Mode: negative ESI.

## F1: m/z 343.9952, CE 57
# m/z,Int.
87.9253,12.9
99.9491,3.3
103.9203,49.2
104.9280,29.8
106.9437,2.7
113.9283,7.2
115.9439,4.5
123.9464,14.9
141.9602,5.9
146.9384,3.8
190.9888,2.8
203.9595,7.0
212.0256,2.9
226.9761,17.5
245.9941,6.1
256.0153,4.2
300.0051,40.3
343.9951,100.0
Reads as inorganic or metal-containing ion. Estimated probability 0.80. It comes off at 516 s.

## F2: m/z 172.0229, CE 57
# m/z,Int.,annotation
72.0092,17.8,C2H2NO2-
74.0248,14.2,C2H4NO2- glycinate
99.9258,5.2,
104.0354,100.0,C3H6NO3- (loss of CHNaO2)
Likely SERINE, NC(CO)C(=O)O (C3H7NO3, [M-H+HCOONa]-). Class: Carboxylic acids and derivatives. Another ion of the same compound would help confirm this. Estimated probability 0.86. It comes off at 516 s.

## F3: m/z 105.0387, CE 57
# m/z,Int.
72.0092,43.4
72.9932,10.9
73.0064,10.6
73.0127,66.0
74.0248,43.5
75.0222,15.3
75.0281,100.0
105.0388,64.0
The ion is C3H6NO3-. What was isolated is the M+1 isotope of that ion. It comes off at 516 s.

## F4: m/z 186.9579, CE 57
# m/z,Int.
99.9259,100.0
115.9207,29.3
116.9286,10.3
Reads as inorganic or metal-containing ion. Estimated probability 0.80. It comes off at 517 s.

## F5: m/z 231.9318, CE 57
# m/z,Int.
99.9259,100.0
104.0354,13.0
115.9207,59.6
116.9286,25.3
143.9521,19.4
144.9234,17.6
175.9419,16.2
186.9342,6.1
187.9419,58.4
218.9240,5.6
Reads as inorganic or metal-containing ion. Estimated probability 0.80. It comes off at 517 s.

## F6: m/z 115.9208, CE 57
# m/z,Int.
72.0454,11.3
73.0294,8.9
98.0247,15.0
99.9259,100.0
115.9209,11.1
No annotation. It comes off at 517 s.

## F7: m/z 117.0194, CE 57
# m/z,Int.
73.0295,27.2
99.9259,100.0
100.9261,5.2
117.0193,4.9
Likely Succinic acid, O=C(O)CCC(=O)O (C4H6O4, [M-H]-). The spectrum may be mixed. It comes off at 518 s.

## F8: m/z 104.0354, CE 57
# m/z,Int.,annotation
72.0092,74.9,C2H2NO2- (loss of CH4O)
74.0248,100.0,C2H4NO2- glycinate
104.0354,43.8,C3H6NO3- precursor
Likely SERINE, NC(CO)C(=O)O (C3H7NO3, [M-H]-). Class: Carboxylic acids and derivatives. Estimated probability 0.89. It comes off at 518 s.
Candidates for C3H7NO3 [M-H]-, with the chance of each: SERINE, NC(CO)C(=O)O, p=89% | something else, p=11%

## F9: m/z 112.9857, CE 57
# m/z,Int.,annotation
68.9958,100.0,CF3- (loss of CO2)
112.9852,4.4,C2F3O2- precursor
Likely Trifluoroacetic acid, O=C(O)C(F)(F)F (C2HF3O2, [M-H]-). Class: Carboxylic acids and derivatives. A better scan would help confirm this. Estimated probability 0.77. It comes off at 519 s.
Candidates for C2HF3O2 [M-H]-, with the chance of each: Trifluoroacetic acid, O=C(O)C(F)(F)F, p=77% | something else, p=23%

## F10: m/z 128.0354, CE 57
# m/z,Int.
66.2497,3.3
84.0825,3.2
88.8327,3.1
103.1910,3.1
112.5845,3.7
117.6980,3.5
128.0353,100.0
The ion is C5H6NO3-. A better scan would help confirm this. It comes off at 519 s.

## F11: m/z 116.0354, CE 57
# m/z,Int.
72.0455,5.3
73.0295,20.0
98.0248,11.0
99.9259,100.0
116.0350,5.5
The ion is C4H6NO3-. Much of the strong signal is not assigned to this ion. The spectrum may be mixed. It comes off at 519 s.

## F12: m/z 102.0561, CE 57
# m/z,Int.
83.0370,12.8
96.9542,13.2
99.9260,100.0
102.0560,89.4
Tentative composition C4H8NO2-. May be an in-source fragment. The spectrum may be mixed. It comes off at 522 s.

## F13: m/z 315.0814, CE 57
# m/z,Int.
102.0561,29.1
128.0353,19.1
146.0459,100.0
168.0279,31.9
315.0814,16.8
No annotation. It comes off at 522 s.

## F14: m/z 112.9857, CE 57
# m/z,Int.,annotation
68.9958,100.0,CF3- (loss of CO2)
112.9858,4.5,C2F3O2- precursor
Likely Trifluoroacetic acid, O=C(O)C(F)(F)F (C2HF3O2, [M-H]-). A better scan would help confirm this. Estimated probability 0.76. It comes off at 524 s.
Candidates for C2HF3O2 [M-H]-, with the chance of each: Trifluoroacetic acid, O=C(O)C(F)(F)F, p=76% | something else, p=24%

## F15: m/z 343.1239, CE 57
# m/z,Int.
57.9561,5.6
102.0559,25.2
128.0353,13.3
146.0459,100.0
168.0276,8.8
No annotation. It comes off at 524 s.

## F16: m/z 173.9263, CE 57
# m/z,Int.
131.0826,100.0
Reads as metal adduct ion. A better scan would help confirm this. Estimated probability 0.84. The spectrum may be mixed. It comes off at 525 s.

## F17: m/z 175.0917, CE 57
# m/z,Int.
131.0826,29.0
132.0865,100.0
Tentative composition C6H12N3O3-. What was isolated is the M+1 isotope of that ion. It comes off at 526 s.

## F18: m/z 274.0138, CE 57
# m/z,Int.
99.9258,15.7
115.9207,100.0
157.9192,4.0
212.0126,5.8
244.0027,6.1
Reads as inorganic or metal-containing ion. Estimated probability 0.80. It comes off at 527 s.

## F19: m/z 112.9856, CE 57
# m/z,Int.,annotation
68.9958,100.0,CF3- (loss of CO2)
112.9853,4.1,C2F3O2- precursor
Likely Trifluoroacetic acid, O=C(O)C(F)(F)F (C2HF3O2, [M-H]-). Class: Carboxylic acids and derivatives. A better scan would help confirm this. Estimated probability 0.72. It comes off at 529 s.
Candidates for C2HF3O2 [M-H]-, with the chance of each: Trifluoroacetic acid, O=C(O)C(F)(F)F, p=72% | something else, p=28%

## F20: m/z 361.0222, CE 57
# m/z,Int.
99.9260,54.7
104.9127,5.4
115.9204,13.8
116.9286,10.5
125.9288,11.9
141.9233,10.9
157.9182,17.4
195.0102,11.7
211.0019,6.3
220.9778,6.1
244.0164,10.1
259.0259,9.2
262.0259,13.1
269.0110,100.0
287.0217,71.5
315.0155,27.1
Reads as metal adduct ion. Estimated probability 0.54. It comes off at 529 s.

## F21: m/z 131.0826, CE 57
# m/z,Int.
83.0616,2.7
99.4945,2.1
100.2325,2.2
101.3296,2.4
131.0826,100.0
The ion is C5H11N2O2-. A better scan would help confirm this. It comes off at 529 s.

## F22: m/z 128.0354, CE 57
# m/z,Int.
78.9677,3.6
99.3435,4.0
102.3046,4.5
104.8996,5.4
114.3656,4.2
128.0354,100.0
The ion is C5H6NO3-. A better scan would help confirm this. It comes off at 529 s.

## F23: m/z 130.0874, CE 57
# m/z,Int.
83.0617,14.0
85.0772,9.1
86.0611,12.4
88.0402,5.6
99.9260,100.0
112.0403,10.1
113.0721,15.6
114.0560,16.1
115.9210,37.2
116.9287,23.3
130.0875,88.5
Tentative composition C6H12NO2-. A better scan would help confirm this. Much of the strong signal is not assigned to this ion. The spectrum may be mixed. It comes off at 530 s.

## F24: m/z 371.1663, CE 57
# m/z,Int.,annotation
131.0826,100.0,C5H11N2O2-
174.0884,54.8,C6H12N3O3-
Tentative composition C12H24N6NaO6-. Another ion of the same compound would help confirm this. Estimated probability 0.87. It comes off at 530 s.

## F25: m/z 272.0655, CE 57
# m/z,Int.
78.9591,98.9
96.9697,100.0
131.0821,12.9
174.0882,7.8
Tentative formulas, best first: C6H15N3O7P- (61% of fragment height). It comes off at 531 s.

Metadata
Species named by the depositors: Eggerthella lenta
MS platform: Thermo Q Exactive HF hybrid Orbitrap
This injection: time: 56; arg group: R; material: Bacterial culture supernatant
Study: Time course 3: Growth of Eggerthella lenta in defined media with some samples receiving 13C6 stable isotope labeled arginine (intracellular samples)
